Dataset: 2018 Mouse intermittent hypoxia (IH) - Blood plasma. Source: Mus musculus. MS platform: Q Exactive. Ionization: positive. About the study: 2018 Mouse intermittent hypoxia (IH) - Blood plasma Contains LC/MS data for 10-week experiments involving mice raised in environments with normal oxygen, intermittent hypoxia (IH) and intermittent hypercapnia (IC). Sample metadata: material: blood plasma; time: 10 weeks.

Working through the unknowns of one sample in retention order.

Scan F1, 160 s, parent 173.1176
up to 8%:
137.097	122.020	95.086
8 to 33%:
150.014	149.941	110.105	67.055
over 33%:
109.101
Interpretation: Ion C9H17O3+, likely [M+H]+ of C9H16O3; structure open.
Fragment ions: 67.055 = C5H7+; 95.086 = C7H11+ loss of C2H6O3; 109.101 = C8H13+ loss of CH2O2 + H2O; 137.097 = C9H13O+ loss of 2 H2O

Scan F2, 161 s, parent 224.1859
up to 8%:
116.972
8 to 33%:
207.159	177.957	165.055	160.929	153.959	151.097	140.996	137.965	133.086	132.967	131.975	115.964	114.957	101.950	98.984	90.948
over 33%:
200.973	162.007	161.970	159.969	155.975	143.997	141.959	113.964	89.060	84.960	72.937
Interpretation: Tentative composition C10H26NO4+. This spectrum alone may not be enough to confirm it. Much of the strong signal is not assigned to this ion.

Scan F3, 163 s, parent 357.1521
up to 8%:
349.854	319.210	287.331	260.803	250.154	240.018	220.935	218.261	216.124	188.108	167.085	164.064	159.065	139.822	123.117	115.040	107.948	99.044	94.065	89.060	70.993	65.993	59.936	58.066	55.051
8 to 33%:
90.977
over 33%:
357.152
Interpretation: Tentative composition C15H26NaO8+. This ion alone may not settle the call.

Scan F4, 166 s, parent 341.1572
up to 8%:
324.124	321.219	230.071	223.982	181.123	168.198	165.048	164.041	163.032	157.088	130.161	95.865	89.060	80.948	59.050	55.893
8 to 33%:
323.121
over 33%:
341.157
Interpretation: Tentative composition C15H26NaO7+. This ion alone may not settle the call.

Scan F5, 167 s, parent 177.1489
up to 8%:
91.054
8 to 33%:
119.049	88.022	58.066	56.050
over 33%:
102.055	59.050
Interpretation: Ion C9H21O3+, likely [M+H]+ of C9H20O3; structure open.
Ranked candidates for C9H20O3 [M+H]+: 1-(1-propoxypropan-2-yloxy)propan-2-ol, CCCOCC(C)OCC(C)O: 0.21; not listed: 0.79
Fragment ions: 59.050 = C3H7O+

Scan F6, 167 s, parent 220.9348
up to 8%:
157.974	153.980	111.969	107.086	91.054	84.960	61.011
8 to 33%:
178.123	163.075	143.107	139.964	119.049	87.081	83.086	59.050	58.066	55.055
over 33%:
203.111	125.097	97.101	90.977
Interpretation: Formula: undetermined. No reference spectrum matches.

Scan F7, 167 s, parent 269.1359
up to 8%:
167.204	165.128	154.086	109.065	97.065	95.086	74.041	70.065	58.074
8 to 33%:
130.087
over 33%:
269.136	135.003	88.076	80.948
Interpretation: Low-mass fragments fit 130.087 C6H12NO2+, 97.065 C6H9O+, 95.086 C7H11+, 88.076 C4H10NO+, 70.065 C4H8N+. Formula: undetermined. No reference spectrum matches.

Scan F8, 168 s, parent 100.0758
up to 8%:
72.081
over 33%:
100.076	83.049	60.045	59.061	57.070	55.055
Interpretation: Ion C5H10NO+, likely [M+H]+ of C5H9NO; structure open.
Ranked candidates for C5H9NO [M+H]+: 2-methylbut-2-enamide, CC=C(C)C(N)=O: 0.18; not listed: 0.82
Fragment ions: 55.055 = C4H7+ loss of CH3NO; 57.070 = C4H9+ loss of HNCO; 60.045 = C2H6NO+ loss of C3H4; 72.081 = C4H10N+ loss of CO; 83.049 = C5H7O+ loss of NH3; 100.076 = precursor

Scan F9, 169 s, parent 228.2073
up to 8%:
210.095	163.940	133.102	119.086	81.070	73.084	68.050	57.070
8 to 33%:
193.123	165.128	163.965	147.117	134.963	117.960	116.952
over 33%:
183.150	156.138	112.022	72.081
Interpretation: Tentative composition C12H26N3O+. This spectrum alone may not be enough to confirm it.
Fragment ions: 57.070 = C4H9+; 68.050 = C4H6N+; 72.081 = C4H10N+; 81.070 = C6H9+; 119.086 = C9H11+; 156.138 = C9H18NO+ loss of C3H8N2; 183.150 = C10H19N2O+ loss of C2H7N

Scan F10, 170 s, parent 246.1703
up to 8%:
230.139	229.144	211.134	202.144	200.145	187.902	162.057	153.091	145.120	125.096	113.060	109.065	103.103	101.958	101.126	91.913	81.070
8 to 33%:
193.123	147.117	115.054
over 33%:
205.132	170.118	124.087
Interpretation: Ion formula C12H24NO4+; adduct and structure open.

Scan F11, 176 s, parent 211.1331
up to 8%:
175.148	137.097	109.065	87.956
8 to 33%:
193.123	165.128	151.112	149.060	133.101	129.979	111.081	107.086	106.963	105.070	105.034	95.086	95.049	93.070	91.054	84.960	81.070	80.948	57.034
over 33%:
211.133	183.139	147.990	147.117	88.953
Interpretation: Ion formula C12H19O3+; adduct and structure open.
Ranked candidates for C12H18O3 [M+H]+: Jasmonic acid, CCC=CCC1C(=O)CCC1CC(=O)O: 0.26; not listed: 0.74
Fragment ions: 57.034 = C3H5O+; 81.070 = C6H9+; 91.054 = C7H7+; 93.070 = C7H9+; 95.049 = C6H7O+; 95.086 = C7H11+; 105.034 = C7H5O+; 105.070 = C8H9+; 107.086 = C8H11+; 109.065 = C7H9O+; 111.081 = C7H11O+; 133.101 = C10H13+ loss of C2H6O3; 137.097 = C9H13O+ loss of C3H6O2; 147.117 = C11H15+ loss of CH2O2 + H2O; 149.060 = C9H9O2+ loss of C3H10O; 151.112 = C10H15O+ loss of C2H4O2; 165.128 = C11H17O+ loss of CH2O2; 183.139 = C11H19O2+ loss of CO; 193.123 = C12H17O2+ loss of H2O; 211.133 = precursor

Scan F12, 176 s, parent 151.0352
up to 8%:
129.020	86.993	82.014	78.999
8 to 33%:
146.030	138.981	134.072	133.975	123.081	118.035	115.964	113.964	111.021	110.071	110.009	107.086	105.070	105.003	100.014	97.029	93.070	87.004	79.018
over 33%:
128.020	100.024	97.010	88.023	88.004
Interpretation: Low-mass fragments fit 97.029 C5H5O2+. Formula: undetermined. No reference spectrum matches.

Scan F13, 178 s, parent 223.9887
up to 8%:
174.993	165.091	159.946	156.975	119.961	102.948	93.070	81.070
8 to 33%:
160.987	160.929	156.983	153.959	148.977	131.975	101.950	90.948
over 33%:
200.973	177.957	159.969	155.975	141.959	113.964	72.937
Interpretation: Reads as inorganic or metal-containing ion.

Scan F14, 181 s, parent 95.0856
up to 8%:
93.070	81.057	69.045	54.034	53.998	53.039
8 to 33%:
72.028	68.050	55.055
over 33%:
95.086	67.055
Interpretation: Ion formula C7H11+; adduct and structure open. This scan alone may not settle the call.
Ranked candidates for C7H12O [M+H-H2O]+: 2E,4Z-Heptadien-1-ol, CCC=CC=CCO: 0.12; not listed: 0.88
Fragment ions: 53.039 = C4H5+ loss of C3H6; 55.055 = C4H7+ loss of C3H4; 67.055 = C5H7+ loss of C2H4; 95.086 = precursor

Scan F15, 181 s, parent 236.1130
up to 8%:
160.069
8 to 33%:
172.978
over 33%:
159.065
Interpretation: Likely triacetin, CC(=O)OCC(COC(C)=O)OC(C)=O (C9H14O6, [M+NH4]+).
Ranked candidates for C9H14O6 [M+NH4]+: triacetin, CC(=O)OCC(COC(C)=O)OC(C)=O: 0.82; 1,1-diacetyloxypropan-2-yl acetate, CC(=O)OC(C)C(OC(C)=O)OC(C)=O: 0.04; not listed: 0.14
Fragment ions: 159.065 = C7H11O4+ loss of C2H7NO2

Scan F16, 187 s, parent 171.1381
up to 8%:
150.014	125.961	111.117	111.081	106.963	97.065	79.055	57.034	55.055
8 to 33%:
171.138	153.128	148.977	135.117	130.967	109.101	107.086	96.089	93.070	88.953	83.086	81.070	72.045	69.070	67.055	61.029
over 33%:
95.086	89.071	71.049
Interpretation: Ion C10H19O2+, likely [M+H]+ of C10H18O2; structure open.
Fragment ions: 55.055 = C4H7+; 57.034 = C3H5O+; 61.029 = C2H5O2+; 67.055 = C5H7+; 69.070 = C5H9+; 71.049 = C4H7O+; 79.055 = C6H7+ loss of C4H12O2; 81.070 = C6H9+ loss of C4H10O2; 83.086 = C6H11+ loss of C4H8O2; 93.070 = C7H9+ loss of C3H10O2; 95.086 = C7H11+ loss of C3H8O2; 97.065 = C6H9O+ loss of C4H10O; 107.086 = C8H11+ loss of C2H8O2; 109.101 = C8H13+ loss of C2H6O2; 111.081 = C7H11O+ loss of C3H8O; 111.117 = C8H15+ loss of C2H4O2; 135.117 = C10H15+ loss of 2 H2O; 153.128 = C10H17O+ loss of H2O; 171.138 = precursor

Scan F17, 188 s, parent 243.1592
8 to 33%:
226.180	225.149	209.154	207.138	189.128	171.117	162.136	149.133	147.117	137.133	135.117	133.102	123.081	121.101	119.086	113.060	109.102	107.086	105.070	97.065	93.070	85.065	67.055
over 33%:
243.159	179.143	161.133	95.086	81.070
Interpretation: Ion C13H23O4+, likely [M+H]+ of C13H22O4; structure open.
Fragment ions: 67.055 = C5H7+; 81.070 = C6H9+; 85.065 = C5H9O+; 93.070 = C7H9+; 95.086 = C7H11+; 97.065 = C6H9O+; 105.070 = C8H9+; 107.086 = C8H11+; 109.102 = C8H13+; 113.060 = C6H9O2+; 119.086 = C9H11+; 121.101 = C9H13+; 123.081 = C8H11O+; 133.102 = C10H13+; 135.117 = C10H15+; 137.133 = C10H17+; 147.117 = C11H15+ loss of C2H8O4; 149.133 = C11H17+ loss of C2H6O4; 161.133 = C12H17+ loss of CH6O4; 171.117 = C13H15+ loss of H8O4; 179.143 = C12H19O+ loss of CH2O2 + H2O; 189.128 = C13H17O+ loss of 3 H2O; 207.138 = C13H19O2+ loss of 2 H2O; 225.149 = C13H21O3+ loss of H2O; 243.159 = precursor

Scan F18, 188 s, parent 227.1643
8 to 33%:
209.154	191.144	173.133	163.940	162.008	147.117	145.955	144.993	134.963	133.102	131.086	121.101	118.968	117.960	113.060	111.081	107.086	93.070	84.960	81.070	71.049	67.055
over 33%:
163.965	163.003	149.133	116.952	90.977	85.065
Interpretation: Ion C13H23O3+, likely [M+H]+ of C13H22O3; structure open. Much of the strong signal is not assigned to this ion.

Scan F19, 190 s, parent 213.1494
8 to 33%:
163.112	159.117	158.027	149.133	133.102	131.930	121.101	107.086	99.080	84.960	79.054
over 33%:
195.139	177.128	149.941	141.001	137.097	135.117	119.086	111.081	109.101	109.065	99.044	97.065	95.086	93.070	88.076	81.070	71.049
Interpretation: Neutral losses: H2O to 195.139, 2 H2O to 177.128, 3 H2O to 159.117, CH2O2 + H2O to 149.133. Low-mass fragments fit 159.117 C12H15+, 149.133 C11H17+, 137.097 C9H13O+, 135.117 C10H15+, 121.101 C9H13+, 111.081 C7H11O+, 109.101 C8H13+, 109.065 C7H9O+, 107.086 C8H11+, 99.080 C6H11O+, 99.044 C5H7O2+, 97.065 C6H9O+, 95.086 C7H11+, 93.070 C7H9+, 81.070 C6H9+, 79.054 C6H7+, 71.049 C4H7O+. Formula: undetermined. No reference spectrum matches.
